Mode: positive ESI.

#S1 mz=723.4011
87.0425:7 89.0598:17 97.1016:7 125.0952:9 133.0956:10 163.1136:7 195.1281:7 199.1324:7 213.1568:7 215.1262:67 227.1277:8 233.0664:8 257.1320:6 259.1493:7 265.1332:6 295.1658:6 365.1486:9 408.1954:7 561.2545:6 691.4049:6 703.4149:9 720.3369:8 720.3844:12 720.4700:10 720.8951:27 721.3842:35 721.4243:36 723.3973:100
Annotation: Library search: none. Formula: undetermined. Small ions: 97.1016 C7H13+, 89.0598 C4H9O2+. Commonly read as 89.0598 (polyethylene glycol unit), though other structures fit. Elutes at 278 s.

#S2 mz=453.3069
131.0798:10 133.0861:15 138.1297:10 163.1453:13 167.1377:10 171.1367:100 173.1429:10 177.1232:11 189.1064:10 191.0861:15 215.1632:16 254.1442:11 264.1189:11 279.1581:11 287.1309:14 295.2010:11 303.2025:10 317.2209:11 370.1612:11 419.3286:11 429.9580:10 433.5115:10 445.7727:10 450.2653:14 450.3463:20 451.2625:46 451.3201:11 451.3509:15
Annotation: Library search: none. Formula: undetermined. Small ions: 133.0861 C6H13O3+. Elutes at 286 s.

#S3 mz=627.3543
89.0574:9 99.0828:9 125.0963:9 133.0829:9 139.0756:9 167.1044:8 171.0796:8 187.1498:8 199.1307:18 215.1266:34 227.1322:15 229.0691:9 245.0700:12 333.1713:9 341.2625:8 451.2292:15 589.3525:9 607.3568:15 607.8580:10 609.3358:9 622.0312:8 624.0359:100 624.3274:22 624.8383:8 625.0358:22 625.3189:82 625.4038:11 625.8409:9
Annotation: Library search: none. Formula: undetermined. Small ions: 139.0756 C8H11O2+, 125.0963 C8H13O+. Elutes at 290 s.

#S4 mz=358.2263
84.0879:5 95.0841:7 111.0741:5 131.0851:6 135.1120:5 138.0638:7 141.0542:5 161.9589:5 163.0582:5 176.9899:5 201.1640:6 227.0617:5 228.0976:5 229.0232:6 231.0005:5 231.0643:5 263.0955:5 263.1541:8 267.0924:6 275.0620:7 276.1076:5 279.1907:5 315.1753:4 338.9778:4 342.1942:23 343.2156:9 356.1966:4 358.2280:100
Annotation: Ion formula probably C24H28N3+. A better scan would help confirm this. Elutes at 296 s.

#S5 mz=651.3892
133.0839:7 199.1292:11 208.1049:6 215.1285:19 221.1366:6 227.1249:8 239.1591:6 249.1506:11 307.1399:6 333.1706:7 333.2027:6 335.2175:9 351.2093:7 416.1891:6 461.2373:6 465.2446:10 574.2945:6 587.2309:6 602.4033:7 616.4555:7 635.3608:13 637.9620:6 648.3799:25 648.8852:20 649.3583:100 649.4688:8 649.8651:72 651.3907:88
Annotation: Ion formula probably C36H59O8S+. A better scan would help confirm this. Much of the strong signal is not assigned to this ion. Elutes at 291 s.

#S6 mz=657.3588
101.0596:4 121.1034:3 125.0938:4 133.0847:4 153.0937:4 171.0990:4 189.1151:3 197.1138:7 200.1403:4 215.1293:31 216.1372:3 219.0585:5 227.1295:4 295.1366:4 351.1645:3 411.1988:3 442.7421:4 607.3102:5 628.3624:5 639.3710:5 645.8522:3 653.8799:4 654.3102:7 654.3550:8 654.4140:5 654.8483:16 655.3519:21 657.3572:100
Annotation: Ion formula probably C35H54NaO10+. A better scan would help confirm this. Elutes at 276 s.

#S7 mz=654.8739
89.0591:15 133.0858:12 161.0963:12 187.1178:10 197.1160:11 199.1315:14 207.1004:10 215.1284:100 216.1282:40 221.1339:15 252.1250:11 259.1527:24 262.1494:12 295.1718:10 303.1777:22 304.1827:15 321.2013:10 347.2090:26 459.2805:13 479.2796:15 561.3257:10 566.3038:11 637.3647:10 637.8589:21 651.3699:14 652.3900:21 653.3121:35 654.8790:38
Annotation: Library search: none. Formula: undetermined. Small ions: 133.0858 C6H13O3+, 89.0591 C4H9O2+. Elutes at 277 s.

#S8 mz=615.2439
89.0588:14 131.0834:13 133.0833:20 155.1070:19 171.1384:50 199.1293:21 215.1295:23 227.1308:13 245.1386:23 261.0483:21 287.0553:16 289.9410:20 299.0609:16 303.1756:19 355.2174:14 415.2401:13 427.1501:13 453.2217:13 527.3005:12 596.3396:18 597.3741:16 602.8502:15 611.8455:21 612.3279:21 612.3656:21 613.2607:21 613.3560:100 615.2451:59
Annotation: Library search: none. Formula: undetermined. Small ions: 171.1384 C10H19O2+, 155.1070 C9H15O2+. Elutes at 289 s.
